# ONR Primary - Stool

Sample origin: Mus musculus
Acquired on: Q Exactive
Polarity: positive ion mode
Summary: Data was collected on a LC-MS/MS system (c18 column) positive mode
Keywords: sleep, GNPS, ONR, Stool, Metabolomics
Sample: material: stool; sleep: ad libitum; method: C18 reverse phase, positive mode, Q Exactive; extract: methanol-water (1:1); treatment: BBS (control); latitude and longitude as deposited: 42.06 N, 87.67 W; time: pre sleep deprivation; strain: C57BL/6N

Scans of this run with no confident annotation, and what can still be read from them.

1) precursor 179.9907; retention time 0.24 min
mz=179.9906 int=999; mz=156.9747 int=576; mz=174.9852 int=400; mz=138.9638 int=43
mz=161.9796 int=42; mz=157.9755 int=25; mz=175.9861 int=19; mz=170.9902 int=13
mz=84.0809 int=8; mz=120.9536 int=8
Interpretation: Reads as inorganic or metal-containing ion. Confidence 0.80.

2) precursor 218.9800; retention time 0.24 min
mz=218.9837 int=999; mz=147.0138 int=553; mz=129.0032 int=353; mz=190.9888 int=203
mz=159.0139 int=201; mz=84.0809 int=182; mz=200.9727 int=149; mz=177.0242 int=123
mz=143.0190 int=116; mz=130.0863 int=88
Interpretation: Reads as inorganic or metal-containing ion. A better scan would help confirm this. Confidence 0.78.

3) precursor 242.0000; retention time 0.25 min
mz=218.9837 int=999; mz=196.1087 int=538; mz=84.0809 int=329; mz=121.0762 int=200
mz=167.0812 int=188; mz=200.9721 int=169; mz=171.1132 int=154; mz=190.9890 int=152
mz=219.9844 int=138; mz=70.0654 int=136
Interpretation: Reads as inorganic or metal-containing ion. A better scan would help confirm this. Confidence 0.77.

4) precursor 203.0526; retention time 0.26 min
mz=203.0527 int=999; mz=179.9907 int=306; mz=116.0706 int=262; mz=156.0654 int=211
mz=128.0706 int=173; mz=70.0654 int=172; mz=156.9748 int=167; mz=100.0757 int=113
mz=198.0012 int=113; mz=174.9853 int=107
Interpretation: Unassigned.

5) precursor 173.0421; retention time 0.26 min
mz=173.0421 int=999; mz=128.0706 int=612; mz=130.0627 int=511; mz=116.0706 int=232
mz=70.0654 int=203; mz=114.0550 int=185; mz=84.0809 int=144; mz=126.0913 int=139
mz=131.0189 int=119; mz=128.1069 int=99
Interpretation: Unassigned.

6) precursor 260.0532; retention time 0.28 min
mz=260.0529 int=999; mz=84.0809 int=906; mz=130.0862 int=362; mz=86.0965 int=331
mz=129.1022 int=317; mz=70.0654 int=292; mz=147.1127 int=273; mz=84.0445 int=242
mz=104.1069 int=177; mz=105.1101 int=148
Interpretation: Candidate ion formulas, none certain: C6H15NO8P+ (57% of fragment height). Low-mass fragments fit 104.1069 C5H14NO+, 84.0445 C4H6NO+, 70.0654 C4H8N+. Often a marker: 104.1069 (choline), 84.0445 (glutamate or glutamine fragment), 70.0654 (proline immonium); isomers are possible.

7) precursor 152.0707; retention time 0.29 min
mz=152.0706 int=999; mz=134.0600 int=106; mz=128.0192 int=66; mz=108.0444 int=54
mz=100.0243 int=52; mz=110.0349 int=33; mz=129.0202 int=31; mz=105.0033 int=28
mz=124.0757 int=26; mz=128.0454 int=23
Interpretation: Composition C8H10NO2+; not identified further.

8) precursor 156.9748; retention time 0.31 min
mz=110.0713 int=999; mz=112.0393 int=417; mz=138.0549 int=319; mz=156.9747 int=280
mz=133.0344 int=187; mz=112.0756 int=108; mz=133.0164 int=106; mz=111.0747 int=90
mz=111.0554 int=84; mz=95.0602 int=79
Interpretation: No confident match or formula.

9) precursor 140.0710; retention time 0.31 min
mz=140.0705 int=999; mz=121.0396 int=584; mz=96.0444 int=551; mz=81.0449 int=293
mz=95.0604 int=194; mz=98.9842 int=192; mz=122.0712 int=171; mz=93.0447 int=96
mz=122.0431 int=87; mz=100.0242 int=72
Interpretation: Low-mass fragments fit 96.0444 C5H6NO+, 95.0604 C5H7N2+, 93.0447 C5H5N2+, 81.0449 C4H5N2+.

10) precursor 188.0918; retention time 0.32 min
mz=128.0706 int=999 assignment=C6H10NO2+ loss of C2H4O2; mz=142.0863 int=755 assignment=C7H12NO2+ loss of CH2O2; mz=188.0914 int=600 assignment=C8H14NO4+ precursor; mz=170.0633 int=407
mz=100.0757 int=256 assignment=C5H10NO+ loss of C3H4O3; mz=84.0809 int=247 assignment=C5H10N+; mz=72.0811 int=214 assignment=C4H10N+; mz=70.0655 int=177 assignment=C4H8N+
mz=144.1019 int=147 assignment=C7H14NO2+ loss of CO2; mz=116.0706 int=141 assignment=C5H10NO2+ loss of C3H4O2
Interpretation: C8H14NO4+; most likely C8H13NO4 as [M+H]+. No structure assigned. Confidence 0.89.

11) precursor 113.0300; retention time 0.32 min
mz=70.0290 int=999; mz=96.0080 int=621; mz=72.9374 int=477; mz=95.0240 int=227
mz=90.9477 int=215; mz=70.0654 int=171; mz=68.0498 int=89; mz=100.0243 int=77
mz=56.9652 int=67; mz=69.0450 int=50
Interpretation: Low-mass fragments fit 68.0498 C4H6N+.

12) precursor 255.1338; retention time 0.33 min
mz=84.0809 int=999 assignment=C5H10N+; mz=255.1328 int=681 assignment=C12H19N2O4+ precursor; mz=126.0550 int=537 assignment=C6H8NO2+; mz=130.0863 int=362 assignment=C6H12NO2+
mz=196.0720 int=257 assignment=C10H12O4+•; mz=210.1226 int=192; mz=110.0713 int=128; mz=153.0661 int=127 assignment=C7H9N2O2+
mz=210.1085 int=91; mz=108.0445 int=89 assignment=C6H6NO+
Interpretation: C12H19N2O4+; most likely C12H18N2O4 as [M+H]+. No structure assigned. Confidence 0.76.
Structure candidates for C12H18N2O4 [M+H]+, most likely first: Pyridosine, Cc1cc(=O)c(O)cn1CCCCC(N)C(=O)O: 17%; Furosine, NC(CCCCNCC(=O)c1ccco1)C(=O)O: 6%; other: 77%

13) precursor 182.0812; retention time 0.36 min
mz=136.0757 int=999 assignment=C8H10NO+ loss of CH2O2; mz=96.0443 int=881 assignment=C5H6NO+ loss of C4H6O2; mz=182.0810 int=763 assignment=C9H12NO3+ precursor; mz=87.0441 int=759 assignment=C4H7O2+ loss of C5H5NO
mz=123.0440 int=374 assignment=C7H7O2+ loss of C2H5NO; mz=165.0546 int=352 assignment=C9H9O3+ loss of NH3; mz=119.0491 int=247 assignment=C8H7O+ loss of CH5NO2; mz=147.0440 int=182 assignment=C9H7O2+ loss of H2O + NH3
mz=164.0704 int=106 assignment=C9H10NO2+ loss of H2O; mz=138.0549 int=93 assignment=C7H8NO2+ loss of C2H4O
Interpretation: [M+H]+ of C9H11NO3; best candidate, uncertain: Tyrosine, NC(Cc1ccc(O)cc1)C(=O)O. Confidence 0.66.
Structure candidates for C9H11NO3 [M+H]+, most likely first: Tyrosine, NC(Cc1ccc(O)cc1)C(=O)O: 66%; other: 34%

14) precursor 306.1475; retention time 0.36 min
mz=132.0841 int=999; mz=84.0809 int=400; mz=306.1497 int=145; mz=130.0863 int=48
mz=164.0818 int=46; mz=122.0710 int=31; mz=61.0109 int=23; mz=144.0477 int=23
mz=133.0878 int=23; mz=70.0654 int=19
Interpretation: Candidate ion formulas, none certain: C12H24N3O4S+ (92% of fragment height). If right, neutral C12H23N3O4S, [M+H]+. Assuming C12H24N3O4S+: main product ions: 164.0818 C8H10N3O+, 132.0841 C6H14NS+, 130.0863 C6H12NO2+, 84.0809 C5H10N+.

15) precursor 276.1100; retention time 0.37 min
mz=138.0549 int=999 assignment=C7H8NO2+; mz=126.0550 int=459 assignment=C6H8NO2+; mz=84.0445 int=281 assignment=C4H6NO+; mz=144.0657 int=244
mz=84.0809 int=231 assignment=C5H10N+; mz=168.0657 int=177; mz=112.0757 int=158 assignment=C6H10NO+; mz=70.0655 int=158 assignment=C4H8N+
mz=186.0762 int=88; mz=98.0600 int=84 assignment=C5H8NO+
Interpretation: Tentative composition C12H19KN3O2+. This ion alone may not settle the call. Confidence 0.50.

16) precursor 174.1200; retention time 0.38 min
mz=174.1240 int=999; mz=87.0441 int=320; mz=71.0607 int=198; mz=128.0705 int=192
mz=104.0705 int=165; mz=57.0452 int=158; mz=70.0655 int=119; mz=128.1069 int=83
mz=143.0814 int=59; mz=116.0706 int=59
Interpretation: Not annotated.

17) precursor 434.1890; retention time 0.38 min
mz=434.1888 int=999 assignment=C17H32N5O4S2+ precursor; mz=169.0972 int=417 assignment=C8H13N2O2+; mz=201.0691 int=256; mz=72.0811 int=166 assignment=C4H10N+
mz=127.0866 int=160 assignment=C6H11N2O+; mz=323.1569 int=128 assignment=C12H27N4O2S2+; mz=416.1780 int=75 assignment=C17H30N5O3S2+ loss of H2O; mz=70.0655 int=72 assignment=C4H8N+
mz=306.1299 int=57 assignment=C12H24N3O2S2+; mz=112.1121 int=56 assignment=C7H14N+
Interpretation: C17H32N5O4S2+; most likely C17H31N5O4S2 as [M+H]+. No structure assigned. Likely class: Carboxylic acids and derivatives. Confidence 0.87.

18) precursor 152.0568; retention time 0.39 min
mz=152.0568 int=999 assignment=C5H6N5O+ precursor; mz=110.0349 int=205 assignment=C4H4N3O+ loss of CH2N2; mz=128.0454 int=77; mz=135.0300 int=46 assignment=C5H3N4O+ loss of NH3
mz=134.0600 int=40; mz=124.0757 int=23; mz=136.0142 int=23; mz=110.0600 int=22
mz=79.0545 int=13; mz=109.0511 int=12 assignment=C4H5N4+ loss of HNCO
Interpretation: Composition C5H6N5O+; not identified further. Likely class: Imidazopyrimidines. A better scan would help confirm this. Confidence 0.97.

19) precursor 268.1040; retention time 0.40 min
mz=136.0618 int=999 assignment=C5H6N5+; mz=197.0557 int=224 assignment=C8H9N2O4+ loss of C2H5N3; mz=84.0809 int=162 assignment=C5H10N+; mz=150.0551 int=85 assignment=C8H8NO2+
mz=110.0712 int=69 assignment=C5H8N3+; mz=130.0863 int=60 assignment=C6H12NO2+; mz=122.0714 int=54 assignment=C6H8N3+; mz=136.0402 int=51
mz=152.0570 int=51 assignment=C5H6N5O+; mz=70.0653 int=41 assignment=C4H8N+
Interpretation: Tentatively Adenosine, Nc1ncnc2c1ncn2C1OC(CO)C(O)C1O or a related isomer (C10H13N5O4, [M+H]+). Likely class: Purine nucleosides. Confidence 0.61.
Structure candidates for C10H13N5O4 [M+H]+, most likely first: Adenosine, Nc1ncnc2c1ncn2C1OC(CO)C(O)C1O: 37%; other: 63%

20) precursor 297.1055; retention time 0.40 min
mz=197.0897 int=999 assignment=C7H14N2NaO3+; mz=297.1064 int=948 assignment=C11H18N2NaO6+ precursor; mz=151.0842 int=583 assignment=C6H12N2NaO+; mz=152.0683 int=544 assignment=C6H11NNaO2+
mz=84.0809 int=342 assignment=C5H10N+; mz=122.0712 int=268; mz=130.0864 int=177 assignment=C6H12NO2+; mz=70.0654 int=113 assignment=C4H8N+
mz=110.0714 int=111; mz=163.0874 int=100 assignment=C9H11N2O+
Interpretation: C11H18N2NaO6+; most likely C11H18N2O6 as [M+Na]+. No structure assigned. Likely class: Carboxylic acids and derivatives. Confidence 0.86.
Structure candidates for C11H18N2O6 [M+Na]+, most likely first: CC(=O)NCCCC(NC(=O)CCC(=O)O)C(=O)O (in silico): 11%; other: 89%

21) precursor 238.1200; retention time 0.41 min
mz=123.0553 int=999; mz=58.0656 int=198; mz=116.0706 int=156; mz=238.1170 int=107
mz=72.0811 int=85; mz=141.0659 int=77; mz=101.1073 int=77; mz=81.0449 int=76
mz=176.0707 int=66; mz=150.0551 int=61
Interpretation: Low-mass fragments fit 141.0659 C6H9N2O2+, 123.0553 C6H7N2O+, 116.0706 C5H10NO2+, 101.1073 C5H13N2+, 81.0449 C4H5N2+, 72.0811 C4H10N+, 58.0656 C3H8N+.

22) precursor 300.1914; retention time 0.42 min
mz=300.1910 int=999 assignment=C14H26N3O4+ precursor; mz=255.1701 int=536 assignment=C13H23N2O3+ loss of CH3NO; mz=84.0809 int=372 assignment=C5H10N+; mz=70.0655 int=188 assignment=C4H8N+
mz=116.0706 int=166 assignment=C5H10NO2+; mz=110.0714 int=164 assignment=C5H8N3+; mz=150.0912 int=146 assignment=C9H12NO+; mz=121.0654 int=135 assignment=C8H9O+
mz=156.0767 int=122 assignment=C6H10N3O2+; mz=152.0703 int=110 assignment=C8H10NO2+
Interpretation: Tentative composition C14H26N3O4+. A better scan would help confirm this. Confidence 0.78.

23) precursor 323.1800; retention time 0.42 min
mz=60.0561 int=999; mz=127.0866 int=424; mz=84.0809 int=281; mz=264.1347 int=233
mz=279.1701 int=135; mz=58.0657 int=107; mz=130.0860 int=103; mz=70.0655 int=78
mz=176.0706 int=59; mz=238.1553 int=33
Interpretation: Low-mass fragments fit 130.0860 C6H12NO2+, 127.0866 C6H11N2O+, 84.0809 C5H10N+, 70.0655 C4H8N+, 58.0657 C3H8N+. Often a marker: 84.0809 (lysine or pipecolate immonium); isomers are possible.

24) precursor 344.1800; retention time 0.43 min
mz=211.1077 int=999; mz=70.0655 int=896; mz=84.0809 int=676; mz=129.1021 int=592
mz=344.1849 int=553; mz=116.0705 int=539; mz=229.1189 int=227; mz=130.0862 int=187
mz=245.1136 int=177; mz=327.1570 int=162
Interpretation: Candidate ion formulas, none certain: C15H26N3O6+ (96% of fragment height). If right, neutral C15H25N3O6, [M+H]+. Assuming C15H26N3O6+: fragments: 245.1136 C10H17N2O5+, 229.1189 C10H17N2O4+, 211.1077 C10H15N2O3+, 130.0862 C6H12NO2+, 129.1021 C6H13N2O+, 116.0705 C5H10NO2+, 84.0809 C5H10N+, 70.0655 C4H8N+.

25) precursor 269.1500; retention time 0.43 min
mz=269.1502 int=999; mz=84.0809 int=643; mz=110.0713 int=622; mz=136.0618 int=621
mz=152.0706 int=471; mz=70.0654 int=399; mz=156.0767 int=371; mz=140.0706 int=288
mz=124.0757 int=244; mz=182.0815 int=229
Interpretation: Low-mass fragments fit 152.0706 C8H10NO2+, 140.0706 C7H10NO2+, 136.0618 C5H6N5+, 124.0757 C7H10NO+, 110.0713 C5H8N3+, 84.0809 C5H10N+, 70.0654 C4H8N+. Often a marker: 136.0618 (protonated adenine), 110.0713 (histidine immonium), 84.0809 (lysine or pipecolate immonium); isomers are possible.

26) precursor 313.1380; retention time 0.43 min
mz=84.0809 int=999 assignment=C5H10N+; mz=70.0654 int=885 assignment=C4H8N+; mz=313.1406 int=705 assignment=C14H21N2O6+ precursor; mz=116.0706 int=400 assignment=C5H10NO2+
mz=110.0714 int=370; mz=295.1306 int=299; mz=126.0553 int=271 assignment=C6H8NO2+; mz=130.0867 int=263 assignment=C6H12NO2+
mz=133.0320 int=261; mz=124.0758 int=226 assignment=C7H10NO+
Interpretation: Tentative composition C14H21N2O6+. Confidence 0.68.
Structure candidates for C14H20N2O6 [M+H]+, most likely first: O=C(O)CCC(=O)N1CCCC1C(=O)N1CCCC1C(=O)O (in silico): 12%; other: 88%

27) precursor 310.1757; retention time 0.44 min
mz=70.0654 int=999 assignment=C4H8N+; mz=84.0809 int=883 assignment=C5H10N+; mz=213.1231 int=850 assignment=C10H17N2O3+ loss of C5H7NO; mz=310.1752 int=659 assignment=C15H24N3O4+ precursor
mz=126.0549 int=333 assignment=C6H8NO2+; mz=102.0914 int=299 assignment=C5H12NO+; mz=130.0863 int=292 assignment=C6H12NO2+; mz=116.0706 int=268 assignment=C5H10NO2+
mz=136.0757 int=221 assignment=C8H10NO+; mz=98.0599 int=179 assignment=C5H8NO+
Interpretation: [M+H]+ of C15H23N3O4; probably Pro-Pro-Pro, O=C(O)C1CCCN1C(=O)C1CCCN1C(=O)C1CCCN1 or a near isomer. Likely class: Polypeptides. Confidence 0.75.
Structure candidates for C15H23N3O4 [M+H]+, most likely first: Pro-Pro-Pro, O=C(O)C1CCCN1C(=O)C1CCCN1C(=O)C1CCCN1: 75%; other: 25%

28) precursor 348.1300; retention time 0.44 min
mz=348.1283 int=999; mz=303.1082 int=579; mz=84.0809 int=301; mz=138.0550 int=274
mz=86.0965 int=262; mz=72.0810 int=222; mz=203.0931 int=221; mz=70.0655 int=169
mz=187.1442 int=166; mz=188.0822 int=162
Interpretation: Losses from the precursor: CH3NO to 303.1082. Low-mass fragments fit 138.0550 C7H8NO2+, 86.0965 C5H12N+, 84.0809 C5H10N+, 72.0810 C4H10N+, 70.0655 C4H8N+. Often a marker: 86.0965 (leucine or isoleucine immonium), 84.0809 (lysine or pipecolate immonium), 70.0655 (proline immonium); isomers are possible.

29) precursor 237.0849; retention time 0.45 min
mz=237.0843 int=999 assignment=C9H14N2NaO4+ precursor; mz=140.0317 int=296 assignment=C4H7NNaO3+ loss of C5H7NO; mz=123.0552 int=279 assignment=C6H7N2O+; mz=84.0809 int=68 assignment=C5H10N+
mz=220.0588 int=60 assignment=C9H11NNaO4+ loss of NH3; mz=58.0656 int=56 assignment=C3H8N+; mz=116.0705 int=52 assignment=C5H10NO2+; mz=192.0871 int=50
mz=72.0810 int=37 assignment=C4H10N+; mz=70.0654 int=33 assignment=C4H8N+
Interpretation: Tentative composition C9H14N2NaO4+. Confidence 0.74.

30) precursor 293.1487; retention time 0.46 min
mz=102.0914 int=999 assignment=C5H12NO+; mz=102.0549 int=896 assignment=C4H8NO2+; mz=84.0809 int=645 assignment=C5H10N+; mz=293.1505 int=615 assignment=C15H21N2O4+ precursor
mz=87.0441 int=350 assignment=C4H7O2+; mz=70.0653 int=232 assignment=C4H8N+; mz=56.0500 int=218 assignment=C3H6N+; mz=247.1062 int=201
mz=84.0447 int=201 assignment=C4H6NO+; mz=136.0758 int=196 assignment=C8H10NO+
Interpretation: C15H21N2O4+; most likely C15H20N2O4 as [M+H]+. No structure assigned. A better scan would help confirm this. Confidence 0.71.
